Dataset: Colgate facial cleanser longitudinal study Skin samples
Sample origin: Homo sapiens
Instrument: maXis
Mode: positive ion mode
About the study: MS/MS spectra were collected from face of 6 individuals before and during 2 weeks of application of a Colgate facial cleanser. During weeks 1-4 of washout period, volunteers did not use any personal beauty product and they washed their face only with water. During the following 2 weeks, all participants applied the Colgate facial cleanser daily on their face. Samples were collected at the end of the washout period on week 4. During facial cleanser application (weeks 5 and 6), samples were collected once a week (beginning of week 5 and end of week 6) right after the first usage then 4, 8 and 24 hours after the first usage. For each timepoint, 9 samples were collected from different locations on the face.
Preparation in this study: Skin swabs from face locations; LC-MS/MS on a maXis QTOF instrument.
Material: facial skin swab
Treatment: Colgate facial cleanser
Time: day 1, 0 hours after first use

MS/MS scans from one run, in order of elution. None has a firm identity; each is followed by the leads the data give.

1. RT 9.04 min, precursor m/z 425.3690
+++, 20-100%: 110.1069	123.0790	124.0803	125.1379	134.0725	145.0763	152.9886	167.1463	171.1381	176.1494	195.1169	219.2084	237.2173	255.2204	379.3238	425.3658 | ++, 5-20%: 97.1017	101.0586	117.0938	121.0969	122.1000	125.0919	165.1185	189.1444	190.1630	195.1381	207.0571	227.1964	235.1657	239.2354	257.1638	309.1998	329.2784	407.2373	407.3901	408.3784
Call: Fragments with one fitting formula: 121.0969 C4H13N2O2+, 97.1017 C7H13+.

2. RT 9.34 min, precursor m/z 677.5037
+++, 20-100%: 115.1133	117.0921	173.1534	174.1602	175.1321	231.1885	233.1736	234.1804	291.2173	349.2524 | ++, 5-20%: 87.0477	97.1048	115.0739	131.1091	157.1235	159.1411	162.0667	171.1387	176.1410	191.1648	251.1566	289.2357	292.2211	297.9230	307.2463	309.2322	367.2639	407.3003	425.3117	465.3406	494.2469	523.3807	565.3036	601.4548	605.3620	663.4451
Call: Fragments with one fitting formula: 174.1602 C8H20N3O+, 157.1235 C9H17O2+, 117.0921 C6H13O2+, 115.1133 C7H15O+.

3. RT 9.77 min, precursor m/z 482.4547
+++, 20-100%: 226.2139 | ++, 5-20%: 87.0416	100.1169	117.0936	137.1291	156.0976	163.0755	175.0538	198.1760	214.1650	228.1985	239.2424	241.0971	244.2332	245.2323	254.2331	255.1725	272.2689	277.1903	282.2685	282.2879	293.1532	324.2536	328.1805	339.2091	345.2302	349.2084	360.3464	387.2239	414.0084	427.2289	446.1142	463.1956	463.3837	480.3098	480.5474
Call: The ion is C30H60NO3+. This scan alone may not settle the call. Much of the strong signal is not assigned to this ion.

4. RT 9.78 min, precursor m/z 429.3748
+++, 20-100%: 165.0911 [C10H13O2+]	429.3740 [precursor] | ++, 5-20%: 163.1086	166.0997	189.1342	191.1094	219.1309	233.1576	427.3139 | +, 0-5%: 112.0790	139.0699	160.0869	161.1290	164.0818	170.0941	175.1055	177.1232	187.1140	190.1353	192.1038	201.0839	203.1183	203.1490	205.1292	214.1131	247.1749	257.2258 [C19H29+]	259.1746	261.1908	317.2343	335.1498	387.0632	403.3510	411.3701	427.2453	427.3547
Call: The ion is C29H49O2+. This scan alone may not settle the call.
